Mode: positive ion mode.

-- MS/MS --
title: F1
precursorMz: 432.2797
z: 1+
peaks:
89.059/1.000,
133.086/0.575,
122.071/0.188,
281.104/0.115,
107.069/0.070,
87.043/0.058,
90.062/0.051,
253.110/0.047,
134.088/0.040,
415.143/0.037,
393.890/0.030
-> Likely Nonaethylene glycol, OCCOCCOCCOCCOCCOCCOCCOCCOCCO (C18H38O10, [M+NH4]+). Likely class: Organooxygen compounds. tR 4.4 min.
Candidates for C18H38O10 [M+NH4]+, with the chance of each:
0.83 Nonaethylene glycol, OCCOCCOCCOCCOCCOCCOCCOCCOCCO
0.17 not listed
Fragment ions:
133.086 C6H13O3+ (*CCOCCOCCO)
107.069 C4H11O3+ (*OCCOCCO)
89.059 C4H9O2+ (*CCOCCO)
87.043 C4H7O2+

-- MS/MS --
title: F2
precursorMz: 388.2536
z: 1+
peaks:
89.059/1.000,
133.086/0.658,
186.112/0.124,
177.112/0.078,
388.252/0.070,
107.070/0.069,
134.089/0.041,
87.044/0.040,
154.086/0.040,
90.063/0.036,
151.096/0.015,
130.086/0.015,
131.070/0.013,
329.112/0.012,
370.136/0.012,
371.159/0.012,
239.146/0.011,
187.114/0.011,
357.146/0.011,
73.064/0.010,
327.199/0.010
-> Likely Octaethylene glycol, OCCOCCOCCOCCOCCOCCOCCOCCO (C16H34O9, [M+NH4]+). Likely class: Organooxygen compounds. tR 4.9 min.
Candidates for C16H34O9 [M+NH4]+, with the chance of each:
0.90 Octaethylene glycol, OCCOCCOCCOCCOCCOCCOCCOCCO
0.10 not listed
Fragment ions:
388.252 C16H38NO9+ (precursor)
186.112 C9H16NO3+
177.112 C8H17O4+ (*CCOCCOCCOCCO)
154.086 C8H12NO2+
133.086 C6H13O3+ (*CCOCCOCCO)
107.070 C4H11O3+ (*OCCOCCO)
89.059 C4H9O2+ (*CCOCCO)
87.044 C4H7O2+

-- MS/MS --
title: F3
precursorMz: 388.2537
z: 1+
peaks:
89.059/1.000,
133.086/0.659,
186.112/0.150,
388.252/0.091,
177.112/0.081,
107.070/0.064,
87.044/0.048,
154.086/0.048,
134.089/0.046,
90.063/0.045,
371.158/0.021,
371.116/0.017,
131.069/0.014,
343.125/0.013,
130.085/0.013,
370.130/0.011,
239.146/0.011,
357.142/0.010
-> Likely Octaethylene glycol, OCCOCCOCCOCCOCCOCCOCCOCCO (C16H34O9, [M+NH4]+). tR 4.9 min.
Candidates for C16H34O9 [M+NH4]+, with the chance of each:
0.90 Octaethylene glycol, OCCOCCOCCOCCOCCOCCOCCOCCO
0.10 not listed
Fragment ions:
388.252 C16H38NO9+ (precursor)
186.112 C9H16NO3+
177.112 C8H17O4+ (*CCOCCOCCOCCO)
154.086 C8H12NO2+
133.086 C6H13O3+ (*CCOCCOCCO)
107.070 C4H11O3+ (*OCCOCCO)
89.059 C4H9O2+ (*CCOCCO)
87.044 C4H7O2+

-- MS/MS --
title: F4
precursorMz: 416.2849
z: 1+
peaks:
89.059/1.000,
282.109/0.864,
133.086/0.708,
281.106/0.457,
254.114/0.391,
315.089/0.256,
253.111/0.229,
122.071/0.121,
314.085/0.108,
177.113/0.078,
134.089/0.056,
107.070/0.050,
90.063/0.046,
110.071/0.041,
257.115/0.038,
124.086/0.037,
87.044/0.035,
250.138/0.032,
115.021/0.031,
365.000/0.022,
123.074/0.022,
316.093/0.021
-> Tentative composition C18H42NO9+. A better scan would help confirm this. Much of the strong signal is not assigned to this ion. tR 2.8 min.

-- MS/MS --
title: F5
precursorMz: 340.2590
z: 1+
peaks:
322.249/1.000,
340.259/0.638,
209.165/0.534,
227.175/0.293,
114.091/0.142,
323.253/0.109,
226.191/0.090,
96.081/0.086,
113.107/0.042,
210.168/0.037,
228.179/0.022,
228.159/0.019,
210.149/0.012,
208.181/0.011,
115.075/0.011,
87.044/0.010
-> Likely O=C1CCCCCNC(=O)CCCCCNC(=O)CCCCCN1 (C18H33N3O3, [M+H]+). Likely class: Lactams. tR 4.9 min.
Candidates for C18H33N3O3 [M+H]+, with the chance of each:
0.75 O=C1CCCCCNC(=O)CCCCCNC(=O)CCCCCN1
0.25 not listed
Fragment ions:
340.259 C18H34N3O3+ (precursor)
322.249 C18H32N3O2+ loss of H2O
227.175 C12H23N2O2+
226.191 C12H24N3O+
209.165 C12H21N2O+
114.091 C6H12NO+
113.107 C6H13N2+
96.081 C6H10N+

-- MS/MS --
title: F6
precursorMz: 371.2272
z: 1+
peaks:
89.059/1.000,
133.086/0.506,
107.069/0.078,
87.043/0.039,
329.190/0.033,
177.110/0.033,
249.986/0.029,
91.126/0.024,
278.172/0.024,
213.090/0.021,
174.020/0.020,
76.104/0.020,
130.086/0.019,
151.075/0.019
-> Likely Octaethylene glycol, OCCOCCOCCOCCOCCOCCOCCOCCO (C16H34O9, [M+H]+). Likely class: Organooxygen compounds. tR 3.4 min.
Candidates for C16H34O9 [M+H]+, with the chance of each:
0.77 Octaethylene glycol, OCCOCCOCCOCCOCCOCCOCCOCCO
0.23 not listed
Fragment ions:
133.086 C6H13O3+ (*CCOCCOCCO)
107.069 C4H11O3+ (*OCCOCCO)
89.059 C4H9O2+ (*CCOCCO)

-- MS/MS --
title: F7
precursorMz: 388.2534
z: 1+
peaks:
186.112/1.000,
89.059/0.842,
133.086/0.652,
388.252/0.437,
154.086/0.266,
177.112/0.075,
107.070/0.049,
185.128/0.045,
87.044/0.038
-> Tentative composition C16H38NO9+. tR 5.0 min.
Fragment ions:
388.252 C16H38NO9+ (precursor)
186.112 C9H16NO3+
177.112 C8H17O4+
154.086 C8H12NO2+
133.086 C6H13O3+
107.070 C4H11O3+
89.059 C4H9O2+

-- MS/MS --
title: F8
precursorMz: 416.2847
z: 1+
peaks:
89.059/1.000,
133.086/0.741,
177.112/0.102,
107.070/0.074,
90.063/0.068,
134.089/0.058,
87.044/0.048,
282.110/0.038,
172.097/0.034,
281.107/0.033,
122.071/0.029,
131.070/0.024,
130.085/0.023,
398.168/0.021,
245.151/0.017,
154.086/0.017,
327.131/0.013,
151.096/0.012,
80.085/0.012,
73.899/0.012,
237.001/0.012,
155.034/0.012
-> Ion C18H42NO9+, likely [M+NH4]+ of C18H38O9; structure open. Likely class: Organooxygen compounds. tR 3.1 min.
Candidates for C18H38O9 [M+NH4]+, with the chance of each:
0.22 3,6,9,12,15,18,21,24-octaoxahexacosan-1-ol, CCOCCOCCOCCOCCOCCOCCOCCOCCO
0.11 OCCOCCOCCOCCCCOCCOCCOCCOCCO
0.67 not listed
Fragment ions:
177.112 C8H17O4+
133.086 C6H13O3+
107.070 C4H11O3+
89.059 C4H9O2+
87.044 C4H7O2+

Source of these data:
Source given for the study: environmental samples
Acquired on: Q Exactive
Preparation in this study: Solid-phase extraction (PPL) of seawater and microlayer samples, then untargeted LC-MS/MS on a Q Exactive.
Run details: setting: seaspray mesocosm; extract: solid-phase extraction (PPL); material: dissolved organic matter
Project: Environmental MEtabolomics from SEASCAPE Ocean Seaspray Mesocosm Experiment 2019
